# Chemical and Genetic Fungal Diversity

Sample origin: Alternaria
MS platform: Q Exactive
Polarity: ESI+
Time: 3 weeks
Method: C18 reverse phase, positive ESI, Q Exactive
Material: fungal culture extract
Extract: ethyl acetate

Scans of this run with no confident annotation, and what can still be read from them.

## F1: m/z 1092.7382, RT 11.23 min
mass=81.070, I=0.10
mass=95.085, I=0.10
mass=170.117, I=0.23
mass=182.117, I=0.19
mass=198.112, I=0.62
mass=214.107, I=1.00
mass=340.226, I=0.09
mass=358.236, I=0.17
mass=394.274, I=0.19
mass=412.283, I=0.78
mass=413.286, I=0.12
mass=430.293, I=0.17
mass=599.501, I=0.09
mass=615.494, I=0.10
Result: Fragments with one fitting formula: 170.117 C9H16NO2+, 95.085 C7H11+, 81.070 C6H9+. No formula scored well. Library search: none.

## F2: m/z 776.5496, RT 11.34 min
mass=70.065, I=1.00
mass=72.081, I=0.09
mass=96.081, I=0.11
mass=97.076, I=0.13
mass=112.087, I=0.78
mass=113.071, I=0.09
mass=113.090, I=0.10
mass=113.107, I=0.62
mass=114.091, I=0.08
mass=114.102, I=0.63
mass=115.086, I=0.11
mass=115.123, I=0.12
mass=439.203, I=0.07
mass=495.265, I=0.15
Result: Fragments with one fitting formula: 115.123 C6H15N2+, 115.086 C5H11N2O+, 114.102 C5H12N3+, 114.091 C6H12NO+, 113.107 C6H13N2+, 113.071 C5H9N2O+, 112.087 C5H10N3+, 97.076 C5H9N2+, 96.081 C6H10N+, 72.081 C4H10N+, 70.065 C4H8N+. No formula scored well. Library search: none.

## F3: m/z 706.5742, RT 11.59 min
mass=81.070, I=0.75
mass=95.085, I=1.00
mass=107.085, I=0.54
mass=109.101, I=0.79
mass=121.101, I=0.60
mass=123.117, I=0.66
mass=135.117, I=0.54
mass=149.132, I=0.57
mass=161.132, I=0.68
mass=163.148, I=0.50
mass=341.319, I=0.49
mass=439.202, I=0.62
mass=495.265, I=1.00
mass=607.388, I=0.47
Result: Fragments with one fitting formula: 163.148 C12H19+, 161.132 C12H17+, 149.132 C11H17+, 135.117 C10H15+, 123.117 C9H15+, 109.101 C8H13+, 107.085 C8H11+, 95.085 C7H11+, 81.070 C6H9+. No formula scored well. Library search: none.

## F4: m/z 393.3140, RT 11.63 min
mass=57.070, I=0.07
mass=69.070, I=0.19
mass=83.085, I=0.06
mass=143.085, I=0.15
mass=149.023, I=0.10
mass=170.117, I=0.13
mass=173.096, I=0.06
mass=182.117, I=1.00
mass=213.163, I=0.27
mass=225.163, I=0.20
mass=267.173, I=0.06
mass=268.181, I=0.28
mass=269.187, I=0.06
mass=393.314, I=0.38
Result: Fragments with one fitting formula: 170.117 C9H16NO2+, 143.085 C11H11+, 83.085 C6H11+, 69.070 C5H9+, 57.070 C4H9+. No formula scored well. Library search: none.

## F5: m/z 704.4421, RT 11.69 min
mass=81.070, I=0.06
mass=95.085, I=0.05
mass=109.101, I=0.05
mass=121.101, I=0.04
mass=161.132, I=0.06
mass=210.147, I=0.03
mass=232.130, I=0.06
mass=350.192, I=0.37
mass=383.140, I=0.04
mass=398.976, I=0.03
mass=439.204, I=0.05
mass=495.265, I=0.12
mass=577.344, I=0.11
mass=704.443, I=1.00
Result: Likely formula C36H63N3O9 ([M+Na]+, ion C36H63N3NaO9+). Class: Peptidomimetics. Estimated probability 0.85.
Assigned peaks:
  81.070 C6H9+
  95.085 C7H11+
  109.101 C8H13+
  161.132 C12H17+
  210.147 C12H20NO2+
  232.130 C12H19NNaO2+
  439.204 C19H32N2NaO8+
  495.265 C23H40N2NaO8+
  577.344 C29H50N2NaO8+
  704.443 C36H63N3NaO9+ precursor
Chance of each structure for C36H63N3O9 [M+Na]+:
  Enniatin A, CCC(C)C1C(=O)OC(C(C)C)C(=O)N(C)C(C(C)CC)C(=O)OC(C(C)C)C(=O)N(C)C(C(C)CC)C(=O)OC(C(C)C)C(=O)N1C, p=30%
  Enniatin C, CC(C)CC1C(=O)OC(C(C)C)C(=O)N(C)C(CC(C)C)C(=O)OC(C(C)C)C(=O)N(C)C(CC(C)C)C(=O)OC(C(C)C)C(=O)N1C, p=13%
  CCC(C)C1OC(=O)C(C(C)C)N(C)C(=O)C(C(C)CC)OC(=O)C(C(C)C)N(C)C(=O)C(C(C)CC)OC(=O)C(C(C)C)N(C)C1=O, p=4%
  none of these, p=53%

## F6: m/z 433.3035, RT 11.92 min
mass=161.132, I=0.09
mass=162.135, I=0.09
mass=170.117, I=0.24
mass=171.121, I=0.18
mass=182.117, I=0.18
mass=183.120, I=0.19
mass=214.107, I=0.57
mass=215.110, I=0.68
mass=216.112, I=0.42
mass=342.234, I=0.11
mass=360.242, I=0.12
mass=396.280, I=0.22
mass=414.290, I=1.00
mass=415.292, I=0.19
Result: Fragments with one fitting formula: 170.117 C9H16NO2+, 161.132 C12H17+. No formula scored well. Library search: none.

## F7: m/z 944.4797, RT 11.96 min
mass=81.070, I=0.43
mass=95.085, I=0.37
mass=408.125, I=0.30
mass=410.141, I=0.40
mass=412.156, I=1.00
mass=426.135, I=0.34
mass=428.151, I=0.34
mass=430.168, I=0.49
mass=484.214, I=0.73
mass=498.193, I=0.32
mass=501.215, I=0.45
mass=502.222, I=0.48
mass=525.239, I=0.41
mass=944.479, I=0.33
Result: Fragments with one fitting formula: 95.085 C7H11+, 81.070 C6H9+. No formula scored well. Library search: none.

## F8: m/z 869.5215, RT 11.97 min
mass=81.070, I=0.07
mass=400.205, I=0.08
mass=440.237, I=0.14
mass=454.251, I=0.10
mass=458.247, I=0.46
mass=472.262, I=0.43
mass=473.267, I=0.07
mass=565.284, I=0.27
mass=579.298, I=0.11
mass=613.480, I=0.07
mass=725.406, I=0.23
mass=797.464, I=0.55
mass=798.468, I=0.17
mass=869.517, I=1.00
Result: Fragments with one fitting formula: 81.070 C6H9+. No formula scored well. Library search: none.
